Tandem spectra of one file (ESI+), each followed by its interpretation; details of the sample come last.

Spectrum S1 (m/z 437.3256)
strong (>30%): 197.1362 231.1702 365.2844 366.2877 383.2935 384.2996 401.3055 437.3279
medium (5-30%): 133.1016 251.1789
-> Best ion formula, uncertain: C26H45O5+. tR 257 s.

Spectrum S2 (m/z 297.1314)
strong (>30%): 297.1306 [C13H22NaO6+ precursor]
medium (5-30%): 95.0855 [C7H11+] 237.1116 [C13H17O4+]
weak (<5%): 126.0904 141.0666 155.1054 169.0675 215.0675 279.2426 295.1480
-> Ion C13H22NaO6+, likely [M+Na]+ of C13H22O6; structure open. This scan alone may not settle the call. Estimated probability 0.73. tR 257 s.
Structure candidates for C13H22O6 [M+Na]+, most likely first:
- 4,7-diacetyloxyheptyl acetate, CC(=O)OCCCC(CCCOC(C)=O)OC(C)=O (16%)
- (4-acetyloxy-3-hydroxy-6-propyloxan-2-yl)methyl acetate, CCCC1CC(OC(C)=O)C(O)C(COC(C)=O)O1 (4%)
- something else (80%)

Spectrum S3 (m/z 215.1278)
strong (>30%): 95.0866 [C7H11+]
medium (5-30%): 97.0673 152.1488 155.1057 165.9830 170.1917 173.0928 192.9649 197.1252 213.1026
-> Composition C11H19O4+; not identified further. This scan alone may not settle the call. Estimated probability 0.97. tR 258 s.

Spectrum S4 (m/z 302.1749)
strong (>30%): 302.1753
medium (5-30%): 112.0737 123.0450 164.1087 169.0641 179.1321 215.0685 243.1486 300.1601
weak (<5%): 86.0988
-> Best ion formula, uncertain: C18H24NO3+. This scan alone may not settle the call. tR 258 s.

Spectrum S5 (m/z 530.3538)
strong (>30%): 143.1072 [C8H15O2+] 530.3516 [C24H52NO11+ precursor]
medium (5-30%): 89.0602 [C4H9O2+] 133.0869 [C6H13O3+] 144.1097 513.3276 [C24H49O11+] 514.3299
weak (<5%): 177.1112 275.2015 [C18H27O2+] 528.2898
-> Ion C24H52NO11+, likely [M+NH4]+ of C24H48O11; structure open. Likely class: Fatty Acyls. This scan alone may not settle the call. Estimated probability 0.92. tR 258 s.
Structure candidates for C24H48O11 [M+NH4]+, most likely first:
- CCCCCC(=O)OCCOCCOCCOCCOCCOCCOCCOCCOCCO (39%)
- CCC(C)CC(=O)OCCOCCOCCOCCOCCOCCOCCOCCOCCO (in silico) (6%)
- something else (55%)

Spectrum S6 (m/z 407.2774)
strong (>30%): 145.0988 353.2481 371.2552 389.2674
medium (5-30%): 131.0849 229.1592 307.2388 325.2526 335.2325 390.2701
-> Losses from the precursor: H2O to 389.2674. No formula scored well. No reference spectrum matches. tR 259 s.

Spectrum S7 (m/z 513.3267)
strong (>30%): 143.1065 [C8H15O2+]
medium (5-30%): 87.0448 [C4H7O2+] 89.0584 133.0861 [C6H13O3+] 156.0792 161.1338 219.1381 [C14H19O2+] 275.1818 511.2721 513.3239 [C24H49O11+ precursor]
-> Best ion formula, uncertain: C24H49O11+. Estimated probability 0.67. tR 259 s.

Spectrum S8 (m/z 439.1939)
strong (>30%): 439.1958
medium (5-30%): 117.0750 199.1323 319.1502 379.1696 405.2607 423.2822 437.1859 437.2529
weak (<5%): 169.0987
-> Best ion formula, uncertain: C20H32NaO9+. This scan alone may not settle the call. tR 260 s.

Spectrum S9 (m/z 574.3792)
strong (>30%): 143.1069 [C8H15O2+] 574.3778 [C26H56NO12+ precursor]
medium (5-30%): 133.0845 144.1098 187.1349 557.3529 [C26H53O12+]
weak (<5%): 217.1242 221.1424 559.3474 571.3115
-> Ion C26H56NO12+, likely [M+NH4]+ of C26H52O12; structure open. This scan alone may not settle the call. Estimated probability 0.92. tR 261 s.
Structure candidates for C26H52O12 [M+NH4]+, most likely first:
- CCCCCC(=O)OCCOCCOCCOCCOCCOCCOCCOCCOCCOCCO (39%)
- CCC(C)(C)C(=O)OCCOCCOCCOCCOCCOCCOCCOCCOCCOCCO (9%)
- something else (52%)

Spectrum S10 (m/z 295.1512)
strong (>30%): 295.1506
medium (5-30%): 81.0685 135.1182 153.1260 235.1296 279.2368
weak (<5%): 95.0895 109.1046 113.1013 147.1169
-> Best ion formula, uncertain: C14H24NaO5+. This scan alone may not settle the call. tR 262 s.

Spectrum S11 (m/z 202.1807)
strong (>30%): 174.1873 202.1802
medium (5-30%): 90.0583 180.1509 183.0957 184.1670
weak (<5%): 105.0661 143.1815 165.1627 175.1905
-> Composition C11H24NO2+; not identified further. This scan alone may not settle the call. tR 262 s.

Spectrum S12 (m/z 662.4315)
strong (>30%): 143.1063 [C8H15O2+] 662.4373 [C30H64NO14+ precursor]
medium (5-30%): 89.0598 [C4H9O2+] 133.0877 [C9H11N+•] 144.1077 177.1141 245.1589 645.4049 [C30H61O14+] 646.4136 660.3887
-> Composition C30H64NO14+; not identified further. This scan alone may not settle the call. Estimated probability 0.94. tR 264 s.

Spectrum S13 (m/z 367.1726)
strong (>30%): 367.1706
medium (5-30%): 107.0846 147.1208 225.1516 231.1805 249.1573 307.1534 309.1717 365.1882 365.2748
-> No formula scored well. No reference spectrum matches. tR 264 s.

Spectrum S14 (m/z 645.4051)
strong (>30%): 143.1068 [C8H15O2+]
medium (5-30%): 89.0606 [C4H9O2+] 133.0853 [C6H13O3+] 177.1157 180.1037 257.1703 303.1687 498.7979 643.2791 645.4037 [C30H61O14+ precursor]
-> Composition C30H61O14+; not identified further. This scan alone may not settle the call. Estimated probability 0.94. tR 265 s.

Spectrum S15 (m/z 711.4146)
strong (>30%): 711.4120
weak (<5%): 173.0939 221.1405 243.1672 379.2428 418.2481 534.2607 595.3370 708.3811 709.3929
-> Best ion formula, uncertain: C32H64NaO15+. Another ion of the same compound would help confirm this. tR 266 s.

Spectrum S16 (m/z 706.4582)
strong (>30%): 143.1069 [C8H15O2+] 706.4587 [C32H68NO15+ precursor]
medium (5-30%): 89.0599 [C4H9O2+] 133.0840 144.1089 252.1412 265.0878 379.2956 596.3747 689.4218
-> Best ion formula, uncertain: C32H68NO15+. This scan alone may not settle the call. Estimated probability 0.79. tR 266 s.

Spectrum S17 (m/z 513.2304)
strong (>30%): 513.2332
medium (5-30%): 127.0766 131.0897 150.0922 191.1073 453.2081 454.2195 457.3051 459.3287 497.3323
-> Best ion formula, uncertain: C23H38NaO11+. tR 266 s.

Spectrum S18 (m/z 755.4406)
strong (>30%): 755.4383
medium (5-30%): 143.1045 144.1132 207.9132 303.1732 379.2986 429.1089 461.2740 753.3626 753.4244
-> Best ion formula, uncertain: C34H68NaO16+. Another ion of the same compound would help confirm this. tR 268 s.

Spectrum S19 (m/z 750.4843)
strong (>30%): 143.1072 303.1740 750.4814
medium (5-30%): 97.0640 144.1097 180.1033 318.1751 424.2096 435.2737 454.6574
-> Best ion formula, uncertain: C34H72NO16+. This scan alone may not settle the call. tR 268 s.

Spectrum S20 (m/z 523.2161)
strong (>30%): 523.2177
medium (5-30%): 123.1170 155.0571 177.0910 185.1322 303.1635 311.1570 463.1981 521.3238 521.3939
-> Best ion formula, uncertain: C24H36NaO11+. This scan alone may not settle the call. tR 268 s.

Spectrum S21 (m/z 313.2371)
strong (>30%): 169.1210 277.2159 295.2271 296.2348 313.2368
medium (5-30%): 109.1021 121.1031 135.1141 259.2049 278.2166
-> Ion C18H33O4+, likely [M+H]+ of C18H32O4; structure open. tR 270 s.

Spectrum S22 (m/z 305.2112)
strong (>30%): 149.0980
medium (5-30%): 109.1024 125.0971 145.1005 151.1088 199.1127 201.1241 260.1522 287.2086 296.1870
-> Composition C19H29O3+; not identified further. Much of the strong signal is not assigned to this ion. tR 271 s.

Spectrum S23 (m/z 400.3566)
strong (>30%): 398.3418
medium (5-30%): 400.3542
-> Composition C27H46NO+; not identified further. This scan alone may not settle the call. tR 271 s.

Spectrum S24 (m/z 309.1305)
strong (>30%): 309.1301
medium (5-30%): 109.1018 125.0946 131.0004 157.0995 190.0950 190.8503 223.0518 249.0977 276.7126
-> Best ion formula, uncertain: C14H22NaO6+. This scan alone may not settle the call. tR 272 s.

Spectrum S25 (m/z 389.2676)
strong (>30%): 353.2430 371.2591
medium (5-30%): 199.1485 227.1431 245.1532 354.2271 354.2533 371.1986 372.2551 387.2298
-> Composition C24H37O4+; not identified further. This scan alone may not settle the call. tR 272 s.

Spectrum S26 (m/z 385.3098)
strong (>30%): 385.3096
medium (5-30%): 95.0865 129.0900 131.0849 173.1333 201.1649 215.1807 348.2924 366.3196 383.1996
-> Best ion formula, uncertain: C26H41O2+. This scan alone may not settle the call. tR 274 s.

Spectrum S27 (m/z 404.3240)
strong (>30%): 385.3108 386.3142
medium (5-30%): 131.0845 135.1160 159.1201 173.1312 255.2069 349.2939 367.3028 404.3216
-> Composition C26H43O3+; not identified further. What was isolated is the M+1 isotope of that ion. Estimated probability 0.93. tR 275 s.

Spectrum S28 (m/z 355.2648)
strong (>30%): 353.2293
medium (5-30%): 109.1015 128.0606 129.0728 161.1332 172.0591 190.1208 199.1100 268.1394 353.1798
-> Low-mass fragments fit 109.1015 C8H13+. No formula scored well. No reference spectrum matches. tR 276 s.

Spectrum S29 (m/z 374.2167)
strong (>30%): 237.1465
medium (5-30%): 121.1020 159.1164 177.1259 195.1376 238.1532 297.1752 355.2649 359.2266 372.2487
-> Composition C18H32NO7+; not identified further. This scan alone may not settle the call. tR 277 s.

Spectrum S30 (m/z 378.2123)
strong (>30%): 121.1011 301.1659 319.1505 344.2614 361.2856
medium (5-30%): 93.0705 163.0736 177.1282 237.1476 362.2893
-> Ion C17H32NO8+, likely [M+NH4]+ of C17H28O8; structure open. tR 277 s.

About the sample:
Sample origin: Homo sapiens
MS platform: maXis
Study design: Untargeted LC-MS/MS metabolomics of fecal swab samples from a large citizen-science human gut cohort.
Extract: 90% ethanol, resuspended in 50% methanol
Material: feces
Clinical group: unhealthy (not otherwise specified)
Project: AmericanGut3K dataset
Keywords: Fecal
